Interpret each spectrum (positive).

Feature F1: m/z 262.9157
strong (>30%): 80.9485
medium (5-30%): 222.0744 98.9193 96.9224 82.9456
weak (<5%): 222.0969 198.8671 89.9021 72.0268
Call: Reads as inorganic or metal-containing ion. Estimated probability 0.80. RT 0.6 min.

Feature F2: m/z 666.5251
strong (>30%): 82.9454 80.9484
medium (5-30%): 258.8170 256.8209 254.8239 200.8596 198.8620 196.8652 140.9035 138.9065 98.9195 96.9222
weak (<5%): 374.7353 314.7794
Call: Reads as inorganic or metal-containing ion. Estimated probability 0.80. RT 0.7 min.

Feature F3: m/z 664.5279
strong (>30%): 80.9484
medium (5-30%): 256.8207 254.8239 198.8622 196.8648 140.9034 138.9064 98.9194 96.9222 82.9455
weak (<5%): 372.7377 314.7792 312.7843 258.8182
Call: Reads as inorganic or metal-containing ion. Estimated probability 0.80. RT 0.7 min.

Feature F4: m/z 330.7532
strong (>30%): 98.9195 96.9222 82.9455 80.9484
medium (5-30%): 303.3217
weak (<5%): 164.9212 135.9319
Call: Reads as inorganic or metal-containing ion. Estimated probability 0.80. RT 0.7 min.

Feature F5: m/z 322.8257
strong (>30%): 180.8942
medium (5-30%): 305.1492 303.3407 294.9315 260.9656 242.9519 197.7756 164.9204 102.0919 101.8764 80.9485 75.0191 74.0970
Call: Reads as inorganic or metal-containing ion. Estimated probability 0.65. RT 0.8 min.

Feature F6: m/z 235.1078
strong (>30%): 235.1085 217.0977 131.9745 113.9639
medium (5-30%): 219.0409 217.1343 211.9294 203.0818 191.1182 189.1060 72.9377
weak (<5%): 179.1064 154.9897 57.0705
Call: Ion formula C12H15N2O3+; adduct and structure open. RT 1.5 min.

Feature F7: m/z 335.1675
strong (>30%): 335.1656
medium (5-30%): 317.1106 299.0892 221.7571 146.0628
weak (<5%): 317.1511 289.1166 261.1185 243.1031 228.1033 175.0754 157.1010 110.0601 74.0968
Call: Small ions: 157.1010 C12H13+, 110.0601 C6H8NO+, 74.0968 C4H12N+. No formula scored well. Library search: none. RT 2.1 min.

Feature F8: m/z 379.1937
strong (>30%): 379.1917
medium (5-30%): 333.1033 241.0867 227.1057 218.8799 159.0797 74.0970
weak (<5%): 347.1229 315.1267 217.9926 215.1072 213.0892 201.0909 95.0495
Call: Small ions: 95.0495 C6H7O+, 74.0970 C4H12N+. No formula scored well. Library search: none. RT 2.4 min.

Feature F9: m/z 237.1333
strong (>30%): 99.0445 [C5H7O2+ (C5H14O4 lost)]
medium (5-30%): 220.2548 149.0591 [C9H9O2+ (CH12O4 lost)] 115.9642 89.0604 [C4H9O2+ (C6H12O4 lost)] 87.0446 [C4H7O2+ (C6H14O4 lost)] 73.0289 [C3H5O2+ (C7H16O4 lost)] 59.0500 [C3H7O+ (C7H14O5 lost)] 55.0187 [C3H3O+ (C7H18O5 lost)]
weak (<5%): 213.9224 191.1058 183.9113 135.0805 [C9H11O+ (CH10O5 lost)] 131.0707 [C6H11O3+ (C4H10O3 lost)]
Call: C10H21O6+; most likely C10H20O6 as [M+H]+. No structure assigned. Estimated probability 0.78. RT 2.6 min.

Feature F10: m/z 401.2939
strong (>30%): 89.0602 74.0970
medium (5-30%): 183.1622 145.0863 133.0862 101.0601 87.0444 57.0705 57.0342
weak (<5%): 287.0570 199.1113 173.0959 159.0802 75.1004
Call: Small ions: 145.0863 C7H13O3+, 133.0862 C6H13O3+, 101.0601 C5H9O2+, 89.0602 C4H9O2+, 87.0444 C4H7O2+, 74.0970 C4H12N+. Possible markers: 133.0862 (polyethylene glycol unit), 89.0602 (polyethylene glycol unit). No formula scored well. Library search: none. RT 2.6 min.

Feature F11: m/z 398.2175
strong (>30%): 74.0970 [C4H12N+]
medium (5-30%): 218.0540 57.0705 [C4H9+]
weak (<5%): 394.7109 380.1331 303.3394 185.9944 61.9077
Call: Tentative composition C20H32NO7+. Estimated probability 0.57. RT 2.9 min.

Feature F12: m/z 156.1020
strong (>30%): 156.1020 [C8H14NO2+ (precursor)] 128.1071 [C7H14NO+ (CO lost)]
medium (5-30%): 58.0659 [C3H8N+ (C5H6O2 lost)]
weak (<5%): 132.9765 131.9742 114.9661 113.9639 110.0968 [C7H12N+ (CH2O2 lost)] 90.9482 86.0606 [C4H8NO+ (C4H6O lost)] 85.1017 [C6H13+ (C2HNO2 lost)] 73.9381 72.9378 69.0342 [C4H5O+ (C4H9NO lost)]
Call: C8H14NO2+; most likely C8H13NO2 as [M+H]+. No structure assigned. Estimated probability 0.87. RT 3.1 min.
Candidates for C8H13NO2 [M+H]+, with the chance of each: 12% 3,3,4,4-tetramethylpyrrolidine-2,5-dione, CC1(C)C(=O)NC(=O)C1(C)C; 3% 3-methyl-4-propan-2-ylpyrrolidine-2,5-dione, CC(C)C1C(=O)NC(=O)C1C; 85% other

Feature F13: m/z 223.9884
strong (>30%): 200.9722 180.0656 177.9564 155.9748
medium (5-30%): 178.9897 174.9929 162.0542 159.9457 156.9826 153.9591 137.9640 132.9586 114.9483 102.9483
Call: Reads as inorganic or metal-containing ion. Estimated probability 0.80. RT 3.1 min.

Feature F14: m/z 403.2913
strong (>30%): 74.0971 [C4H12N+]
medium (5-30%): 357.1325 218.2535 75.1003
weak (<5%): 217.2367 189.1637 [C14H21+] 81.9168 57.0704 [C4H9+]
Call: Tentative composition C19H39N4O5+. This ion alone may not settle the call. Estimated probability 0.73. RT 3.2 min.

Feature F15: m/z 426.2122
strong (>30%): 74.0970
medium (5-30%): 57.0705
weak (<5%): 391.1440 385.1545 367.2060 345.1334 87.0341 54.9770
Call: Small ions: 74.0970 C4H12N+. Candidate ion formulas, none certain: C21H32NO8+ 0.55. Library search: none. RT 3.5 min.

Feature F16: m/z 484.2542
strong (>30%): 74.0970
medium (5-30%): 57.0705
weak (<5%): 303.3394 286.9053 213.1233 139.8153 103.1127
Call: Small ions: 74.0970 C4H12N+. Candidate ion formulas, none certain: C24H38NO9+ 0.28. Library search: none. RT 3.5 min.

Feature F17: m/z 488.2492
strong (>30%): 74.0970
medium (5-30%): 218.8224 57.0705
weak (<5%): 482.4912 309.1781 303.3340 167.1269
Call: Small ions: 74.0970 C4H12N+. Candidate ion formulas, none certain: C23H38NO10+ 0.25. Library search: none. RT 3.5 min.

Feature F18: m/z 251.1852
strong (>30%): 59.0498 [C3H7O+ (C9H20O4 lost)]
medium (5-30%): 177.0908 117.0909 [C6H13O2+ (C6H14O3 lost)] 114.0918 57.0341 [C3H5O+ (C9H22O4 lost)]
weak (<5%): 205.1221 205.0851 187.1116 163.1115 163.0750 159.0800 145.1015 135.0803 [C9H11O+ (C3H16O4 lost)] 105.0699 [C8H9+ (C4H18O5 lost)]
Call: [M+H]+ of C12H26O5; best candidate, uncertain: Tetrapropylene glycol, CC(O)COC(C)COC(C)COC(C)CO. Class: Organooxygen compounds. Estimated probability 0.68. RT 3.6 min.
Candidates for C12H26O5 [M+H]+, with the chance of each: 68% Tetrapropylene glycol, CC(O)COC(C)COC(C)COC(C)CO; 4% CC(O)COC(C)COCC(C)OCC(C)O; 28% other

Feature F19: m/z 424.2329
strong (>30%): 74.0970 [C4H12N+]
medium (5-30%): 217.9970 57.0704 [C4H9+]
weak (<5%): 303.3170 189.0886 63.9305 62.9326
Call: Tentative composition C22H34NO7+. Estimated probability 0.57. RT 3.9 min.

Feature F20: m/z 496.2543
strong (>30%): 74.0970 [C4H12N+]
medium (5-30%): 218.0169 57.0705 [C4H9+]
weak (<5%): 303.3198 275.8712 104.0088 68.0298
Call: Tentative composition C25H38NO9+. Estimated probability 0.61. RT 4.4 min.

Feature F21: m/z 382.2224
strong (>30%): 74.0970 [C4H12N+]
medium (5-30%): 218.1060 57.0706 [C4H9+]
weak (<5%): 364.1398 318.1399 303.3369 231.1401 218.0811 168.8846 95.0500
Call: Tentative composition C20H32NO6+. This ion alone may not settle the call. Estimated probability 0.66. RT 4.5 min.

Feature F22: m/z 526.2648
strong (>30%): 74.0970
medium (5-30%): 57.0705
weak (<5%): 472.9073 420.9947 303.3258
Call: Small ions: 74.0970 C4H12N+. Candidate ion formulas, none certain: C26H40NO10+ 0.36. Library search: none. RT 4.6 min.

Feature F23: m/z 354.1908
strong (>30%): 74.0970 59.0499 [C3H7O+]
medium (5-30%): 224.8193 119.8524 117.0907 [C6H13O2+] 61.0478 57.0704 [C4H9+]
weak (<5%): 290.1402 [C16H20NO4+ (C2H8O2 lost)] 221.1353
Call: Ion formula C18H28NO6+; adduct and structure open. A better scan would help confirm this. Estimated probability 0.95. RT 4.6 min.

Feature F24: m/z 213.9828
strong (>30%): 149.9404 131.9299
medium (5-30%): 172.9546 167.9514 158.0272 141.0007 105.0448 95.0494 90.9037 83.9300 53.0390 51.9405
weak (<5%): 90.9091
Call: No formula scored well. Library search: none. RT 5.2 min.

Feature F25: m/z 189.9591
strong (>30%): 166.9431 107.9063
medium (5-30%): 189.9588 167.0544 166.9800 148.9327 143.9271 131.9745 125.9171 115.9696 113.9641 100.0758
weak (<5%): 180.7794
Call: Reads as inorganic or metal-containing ion. Estimated probability 0.80. RT 6.5 min.

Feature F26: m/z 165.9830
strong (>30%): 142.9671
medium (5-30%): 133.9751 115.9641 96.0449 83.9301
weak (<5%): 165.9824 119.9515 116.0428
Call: Reads as inorganic or metal-containing ion. Estimated probability 0.80. RT 7.2 min.

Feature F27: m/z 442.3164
strong (>30%): 74.0970 [C4H12N+]
medium (5-30%): 218.2658 57.0704 [C4H9+]
weak (<5%): 318.6872 303.3280 218.2404 179.0859
Call: Tentative composition C24H44NO6+. Estimated probability 0.84. RT 7.4 min.

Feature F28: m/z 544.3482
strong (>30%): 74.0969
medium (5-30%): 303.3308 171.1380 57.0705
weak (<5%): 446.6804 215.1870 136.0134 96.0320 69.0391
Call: Small ions: 171.1380 C10H19O2+, 74.0969 C4H12N+. No formula scored well. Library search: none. RT 7.7 min.

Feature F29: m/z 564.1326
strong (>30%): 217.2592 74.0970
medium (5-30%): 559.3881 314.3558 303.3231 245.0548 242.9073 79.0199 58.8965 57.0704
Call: Small ions: 74.0970 C4H12N+, 57.0704 C4H9+. No formula scored well. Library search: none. RT 8.4 min.

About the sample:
Source given for the study: environmental samples
MS platform: Q Exactive
Sample: method: LC-MS/MS positive mode, Q Exactive; material: seawater dissolved organic matter (PPL extract); setting: shipboard incubation experiment
Data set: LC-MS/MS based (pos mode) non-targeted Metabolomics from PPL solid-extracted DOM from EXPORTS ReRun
